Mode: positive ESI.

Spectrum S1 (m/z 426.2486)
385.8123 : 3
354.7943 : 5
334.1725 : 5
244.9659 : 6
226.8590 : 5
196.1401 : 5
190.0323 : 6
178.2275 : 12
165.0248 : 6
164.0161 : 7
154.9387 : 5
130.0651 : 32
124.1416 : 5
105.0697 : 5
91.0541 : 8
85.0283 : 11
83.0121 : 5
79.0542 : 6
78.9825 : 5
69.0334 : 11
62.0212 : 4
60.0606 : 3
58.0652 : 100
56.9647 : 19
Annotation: Tentative composition C22H36NO7+. Confidence 0.90. Collision energy 80.
Peak formulas, by exact mass: 130.0651 C9H8N+; 105.0697 C8H9+; 91.0541 C7H7+; 85.0283 C4H5O2+; 83.0121 C4H3O2+; 79.0542 C6H7+; 69.0334 C4H5O+; 58.0652 C3H8N+

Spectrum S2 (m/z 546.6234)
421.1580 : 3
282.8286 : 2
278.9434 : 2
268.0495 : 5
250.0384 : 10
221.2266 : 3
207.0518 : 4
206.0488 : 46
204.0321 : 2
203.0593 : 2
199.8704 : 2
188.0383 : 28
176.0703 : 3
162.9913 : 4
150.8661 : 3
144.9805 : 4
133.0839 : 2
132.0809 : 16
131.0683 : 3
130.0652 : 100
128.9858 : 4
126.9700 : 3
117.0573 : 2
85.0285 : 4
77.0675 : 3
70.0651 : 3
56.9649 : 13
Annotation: Fragments with one fitting formula: 132.0809 C9H10N+, 130.0652 C9H8N+. No confident formula. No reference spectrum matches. Collision energy 80.

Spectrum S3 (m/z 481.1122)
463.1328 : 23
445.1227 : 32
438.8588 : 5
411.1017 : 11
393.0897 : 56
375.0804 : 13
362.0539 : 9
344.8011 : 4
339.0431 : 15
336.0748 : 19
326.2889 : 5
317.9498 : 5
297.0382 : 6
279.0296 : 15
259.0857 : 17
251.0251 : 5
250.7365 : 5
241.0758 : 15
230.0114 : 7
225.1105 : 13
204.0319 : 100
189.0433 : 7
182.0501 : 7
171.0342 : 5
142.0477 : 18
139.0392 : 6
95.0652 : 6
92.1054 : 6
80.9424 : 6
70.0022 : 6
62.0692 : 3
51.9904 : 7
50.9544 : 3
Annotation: Tentatively CSc1nc(NC(=O)NC(C(=O)O)C(C)O)c2ncn(C3OC(CO)C(O)C3O)c2n1 or a related isomer (C16H22N6O8S, [M+Na]+). This scan alone may not settle the call. Confidence 0.50. Collision energy 40.
Peak formulas, by exact mass: 393.0897 C13H16N5NaO8+•; 362.0539 C12H13N5NaO5S+; 251.0251 C12H8N2NaOS+; 241.0758 C9H13N4O2S+; 182.0501 C6H8N5S+; 171.0342 C5H7N4OS+; 142.0477 C4H9NNaO3+; 139.0392 C7H7O3+
Structure candidates for C16H22N6O8S [M+Na]+, most likely first: CSc1nc(NC(=O)NC(C(=O)O)C(C)O)c2ncn(C3OC(CO)C(O)C3O)c2n1: 36%; not listed: 64%

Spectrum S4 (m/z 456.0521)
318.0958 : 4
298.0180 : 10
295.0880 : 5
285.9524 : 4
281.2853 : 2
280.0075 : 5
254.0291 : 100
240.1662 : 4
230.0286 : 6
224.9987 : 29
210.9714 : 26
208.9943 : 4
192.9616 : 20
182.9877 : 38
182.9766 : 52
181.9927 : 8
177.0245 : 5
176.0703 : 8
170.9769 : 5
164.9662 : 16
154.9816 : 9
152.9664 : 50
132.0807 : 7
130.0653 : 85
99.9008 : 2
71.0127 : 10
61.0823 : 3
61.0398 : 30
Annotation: Fragments with one fitting formula: 132.0807 C9H10N+, 130.0653 C9H8N+, 71.0127 C3H3O2+. No confident formula. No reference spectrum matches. Collision energy 50.

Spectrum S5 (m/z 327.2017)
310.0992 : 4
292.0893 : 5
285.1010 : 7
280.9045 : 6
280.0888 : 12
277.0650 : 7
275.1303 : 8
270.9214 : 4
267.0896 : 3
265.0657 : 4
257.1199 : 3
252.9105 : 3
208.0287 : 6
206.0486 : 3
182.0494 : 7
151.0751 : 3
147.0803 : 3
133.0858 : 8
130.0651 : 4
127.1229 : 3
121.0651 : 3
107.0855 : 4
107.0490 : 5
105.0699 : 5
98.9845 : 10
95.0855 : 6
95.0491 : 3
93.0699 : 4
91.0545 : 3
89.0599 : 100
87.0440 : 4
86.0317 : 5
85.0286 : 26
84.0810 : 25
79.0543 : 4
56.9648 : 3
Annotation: Fragments with one fitting formula: 133.0858 C6H13O3+, 95.0855 C7H11+, 89.0599 C4H9O2+, 85.0286 C4H5O2+, 84.0810 C5H10N+. No confident formula. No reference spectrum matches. Collision energy 40.

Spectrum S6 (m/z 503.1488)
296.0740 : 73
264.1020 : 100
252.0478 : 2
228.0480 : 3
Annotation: Candidate ion formulas, none certain: C24H27N2O8S+ 0.69. Under C24H27N2O8S+: peaks explained: 296.0740 C17H14NO2S+, 264.1020 C17H14NO2+. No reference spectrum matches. Collision energy 50.

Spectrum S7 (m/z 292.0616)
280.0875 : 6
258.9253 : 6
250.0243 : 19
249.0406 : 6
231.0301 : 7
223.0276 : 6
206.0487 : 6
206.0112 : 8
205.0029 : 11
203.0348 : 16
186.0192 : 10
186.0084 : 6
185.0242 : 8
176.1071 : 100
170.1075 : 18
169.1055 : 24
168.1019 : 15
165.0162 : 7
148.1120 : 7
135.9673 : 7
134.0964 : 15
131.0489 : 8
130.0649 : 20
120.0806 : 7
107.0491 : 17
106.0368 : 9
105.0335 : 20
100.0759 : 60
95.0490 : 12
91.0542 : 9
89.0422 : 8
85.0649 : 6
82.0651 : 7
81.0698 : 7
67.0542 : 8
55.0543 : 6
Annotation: Likely formula C12H15NO4S ([M+Na]+, ion C12H15NNaO4S+). Class: Carboxylic acids and derivatives. This scan alone may not settle the call. Confidence 0.91. Collision energy 40.
Peak formulas, by exact mass: 206.0487 C7H12NO4S+ (C5H3Na lost); 203.0348 C6H12NaO4S+ (C6H3N lost); 186.0192 C5H9NNaO3S+; 185.0242 C6H10NaO3S+; 176.1071 C11H14NO+; 168.1019 C9H14NO2+; 165.0162 C6H6NaO4+; 148.1120 C10H14N+; 134.0964 C9H12N+; 131.0489 C9H7O+; 130.0649 C9H8N+; 120.0806 C8H10N+; 107.0491 C7H7O+; 105.0335 C7H5O+; 100.0759 C5H10NO+; 95.0490 C6H7O+; 91.0542 C7H7+; 89.0422 C4H9S+; 85.0649 C5H9O+; 82.0651 C5H8N+; 81.0698 C6H9+; 67.0542 C5H7+; 55.0543 C4H7+
Structure candidates for C12H15NO4S [M+Na]+, most likely first: CC(=O)NC(CSCc1ccc(O)cc1)C(=O)O: 16%; CC(=O)NC(CSCc1ccccc1O)C(=O)O (in silico): 3%; not listed: 81%

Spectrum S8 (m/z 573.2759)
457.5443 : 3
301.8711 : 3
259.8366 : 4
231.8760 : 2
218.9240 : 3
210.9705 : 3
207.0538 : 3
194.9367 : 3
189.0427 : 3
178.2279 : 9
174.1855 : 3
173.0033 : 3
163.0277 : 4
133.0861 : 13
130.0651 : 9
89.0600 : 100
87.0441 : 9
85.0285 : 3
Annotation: Fragments with one fitting formula: 133.0861 C6H13O3+, 130.0651 C9H8N+, 89.0600 C4H9O2+, 87.0441 C4H7O2+. No confident formula. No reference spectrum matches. Collision energy 50.

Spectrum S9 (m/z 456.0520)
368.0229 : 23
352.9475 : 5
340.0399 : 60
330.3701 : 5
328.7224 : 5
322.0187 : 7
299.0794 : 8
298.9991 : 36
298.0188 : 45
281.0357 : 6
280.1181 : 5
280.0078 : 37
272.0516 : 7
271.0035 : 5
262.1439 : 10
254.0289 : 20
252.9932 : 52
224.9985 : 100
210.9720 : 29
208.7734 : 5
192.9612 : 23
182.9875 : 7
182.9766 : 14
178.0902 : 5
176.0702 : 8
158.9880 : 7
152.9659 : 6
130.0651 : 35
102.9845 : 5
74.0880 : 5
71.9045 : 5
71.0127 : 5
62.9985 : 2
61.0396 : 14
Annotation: Fragments with one fitting formula: 130.0651 C9H8N+, 71.0127 C3H3O2+. No confident formula. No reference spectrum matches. Collision energy 30.

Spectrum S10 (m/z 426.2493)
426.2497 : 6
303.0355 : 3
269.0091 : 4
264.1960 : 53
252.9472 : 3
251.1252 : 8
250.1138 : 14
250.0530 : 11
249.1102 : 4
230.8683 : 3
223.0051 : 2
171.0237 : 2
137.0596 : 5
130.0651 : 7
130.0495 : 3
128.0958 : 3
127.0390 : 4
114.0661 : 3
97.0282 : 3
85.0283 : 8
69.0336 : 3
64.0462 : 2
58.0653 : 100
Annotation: Tentative composition C22H36NO7+. Confidence 0.67. Collision energy 30.
Peak formulas, by exact mass: 426.2497 precursor; 264.1960 C16H26NO2+; 137.0596 C8H9O2+; 130.0651 C9H8N+; 127.0390 C6H7O3+; 85.0283 C4H5O2+; 58.0653 C3H8N+

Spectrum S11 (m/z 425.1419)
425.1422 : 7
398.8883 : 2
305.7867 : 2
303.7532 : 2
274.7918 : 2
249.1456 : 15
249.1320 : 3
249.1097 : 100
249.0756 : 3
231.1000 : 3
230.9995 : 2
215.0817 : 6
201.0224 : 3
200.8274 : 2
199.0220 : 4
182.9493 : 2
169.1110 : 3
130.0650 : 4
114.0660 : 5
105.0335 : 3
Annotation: Tentative composition C18H26NaO10+. This scan alone may not settle the call. Confidence 0.73. Collision energy 30.
Peak formulas, by exact mass: 425.1422 precursor; 249.1456 C13H22NaO3+; 249.1097 C12H18NaO4+

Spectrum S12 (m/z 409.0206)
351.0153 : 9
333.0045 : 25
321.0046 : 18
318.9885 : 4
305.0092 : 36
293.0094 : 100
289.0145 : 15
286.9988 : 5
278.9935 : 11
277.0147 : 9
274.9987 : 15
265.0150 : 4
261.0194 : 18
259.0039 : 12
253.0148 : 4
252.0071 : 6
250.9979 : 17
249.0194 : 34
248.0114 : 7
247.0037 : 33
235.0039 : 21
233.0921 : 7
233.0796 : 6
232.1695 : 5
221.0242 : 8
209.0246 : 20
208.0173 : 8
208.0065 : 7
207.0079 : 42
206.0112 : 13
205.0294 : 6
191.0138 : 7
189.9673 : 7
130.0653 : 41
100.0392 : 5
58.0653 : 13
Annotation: Candidate ion formulas, none certain: C14H15Cl2N2O8+ 0.55. Top candidate: [M+H]+ of C14H14Cl2N2O8. Under C14H15Cl2N2O8+: assigned ions: 351.0153 C12H13Cl2N2O6+, 333.0045 C12H11Cl2N2O5+, 321.0046 C11H11Cl2N2O5+, 318.9885 C11H9Cl2N2O5+, 305.0092 C11H11Cl2N2O4+, 293.0094 C10H11Cl2N2O4+, 289.0145 C11H11Cl2N2O3+, 286.9988 C11H9Cl2N2O3+, 278.9935 C9H9Cl2N2O4+, 277.0147 C10H11Cl2N2O3+, 274.9987 C10H9Cl2N2O3+, 265.0150 C9H11Cl2N2O3+, 261.0194 C10H11Cl2N2O2+, 259.0039 C10H9Cl2N2O2+, 253.0148 C8H11Cl2N2O3+, 252.0071 C11H7ClNO4+, 250.9979 C8H9Cl2N2O3+, 249.0194 C9H11Cl2N2O2+, 248.0114 C12H7ClNO3+, 247.0037 C9H9Cl2N2O2+, 235.0039 C8H9Cl2N2O2+, 233.0921 C12H13N2O3+, 208.0173 C10H7ClNO2+, 189.9673 C3H6Cl2NO4+, 130.0653 C9H8N+, 100.0392 C4H6NO2+, 58.0653 C3H8N+. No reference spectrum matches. Collision energy 30.

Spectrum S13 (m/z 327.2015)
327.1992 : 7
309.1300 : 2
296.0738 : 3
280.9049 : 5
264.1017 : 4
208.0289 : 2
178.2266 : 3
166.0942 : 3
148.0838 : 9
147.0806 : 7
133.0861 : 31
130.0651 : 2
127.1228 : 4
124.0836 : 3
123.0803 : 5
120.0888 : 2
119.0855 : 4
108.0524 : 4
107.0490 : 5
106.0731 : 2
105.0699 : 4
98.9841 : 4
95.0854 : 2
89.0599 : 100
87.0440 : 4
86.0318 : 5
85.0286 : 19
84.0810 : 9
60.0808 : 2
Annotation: [M+H]+ of C14H30O8; best candidate, uncertain: heptaethylene glycol, OCCOCCOCCOCCOCCOCCOCCO. Confidence 0.68. Collision energy 30.
Peak formulas, by exact mass: 327.1992 precursor; 147.0806 C10H11O+; 133.0861 C6H13O3+; 123.0803 C8H11O+; 107.0490 C7H7O+; 105.0699 C8H9+; 89.0599 C4H9O2+; 85.0286 C4H5O2+
Structure candidates for C14H30O8 [M+H]+, most likely first: heptaethylene glycol, OCCOCCOCCOCCOCCOCCOCCO: 68%; not listed: 32%

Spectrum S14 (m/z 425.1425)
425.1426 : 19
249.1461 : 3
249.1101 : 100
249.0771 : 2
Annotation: Tentative composition C18H26NaO10+. Confidence 0.86. Collision energy 25.
Peak formulas, by exact mass: 425.1426 precursor; 249.1101 C12H18NaO4+

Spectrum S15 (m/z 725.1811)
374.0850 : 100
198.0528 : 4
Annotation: Tentative composition C32H34N2NaO16+. This scan alone may not settle the call. Confidence 0.83. Collision energy 10.
Peak formulas, by exact mass: 374.0850 C16H17NNaO8+

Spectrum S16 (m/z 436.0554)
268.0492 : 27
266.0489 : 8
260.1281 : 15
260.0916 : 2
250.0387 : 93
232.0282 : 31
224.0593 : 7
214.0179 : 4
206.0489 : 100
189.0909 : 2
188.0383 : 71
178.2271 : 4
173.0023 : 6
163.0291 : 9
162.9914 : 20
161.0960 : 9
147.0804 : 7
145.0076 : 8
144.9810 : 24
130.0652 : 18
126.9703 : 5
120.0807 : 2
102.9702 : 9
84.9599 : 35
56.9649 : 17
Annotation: Fragments with one fitting formula: 161.0960 C11H13O+, 147.0804 C10H11O+, 130.0652 C9H8N+. No confident formula. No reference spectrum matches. Collision energy 50.

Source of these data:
Species named by the depositors: Homo sapiens
Study: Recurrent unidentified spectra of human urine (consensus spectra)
